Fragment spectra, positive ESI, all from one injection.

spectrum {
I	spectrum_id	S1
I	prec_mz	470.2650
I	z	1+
83.0855  0.11 C6H11+
110.0712  0.14 C5H8N3+
126.0913  0.11 C7H12NO+
156.0762  0.10 C6H10N3O2+
166.0860  0.26 C9H12NO2+
178.0859  0.09 C10H12NO2+
285.1591  0.09 C17H21N2O2+
301.1528  0.20
345.1803  1.00 C19H25N2O4+
470.2647  0.68 C26H36N3O5+ (precursor)
}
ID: Best ion formula, uncertain: C26H36N3O5+. Possibly formed in the source. Retention 3.7 min.

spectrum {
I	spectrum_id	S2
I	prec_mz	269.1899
95.0856  0.15 C7H11+
107.0853  0.14 C8H11+
110.0715  0.16
147.1173  0.17 C11H15+
169.1008  0.12 C13H13+
171.1177  0.15 C13H15+
197.1153  0.13
241.1948  0.14 C18H25+
251.1796  0.22 C19H23+
269.1900  1.00 C19H25O+ (precursor)
}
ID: Best ion formula, uncertain: C19H25O+. Retention 3.7 min.
Candidates for C19H24O [M+H]+, with the chance of each: C=C1CC2(C)C(=O)C=CC2C2CCC3=CCCCC3C12: 0.19 | CC12CCC=CC1=CCC1C2=CCC2(C)C(=O)CCC12: 0.09 | CC12CCC3C(=CC=C4C=CCCC43C)C1CCC2=O: 0.06 | none of these: 0.66

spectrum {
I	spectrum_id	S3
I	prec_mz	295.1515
69.0701  0.07 C5H9+
81.0695  0.08 C6H9+
95.0857  0.06 C7H11+
109.1015  0.06 C8H13+
121.1009  0.10
143.0282  0.06
189.0329  0.07
234.1585  0.22
277.2168  0.10
295.1512  1.00 C14H24NaO5+ (precursor)
}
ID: Best ion formula, uncertain: C14H24NaO5+. This ion alone may not settle the call. Retention 3.7 min.

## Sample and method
Source given for the study: environmental samples
Instrument: Q Exactive
Run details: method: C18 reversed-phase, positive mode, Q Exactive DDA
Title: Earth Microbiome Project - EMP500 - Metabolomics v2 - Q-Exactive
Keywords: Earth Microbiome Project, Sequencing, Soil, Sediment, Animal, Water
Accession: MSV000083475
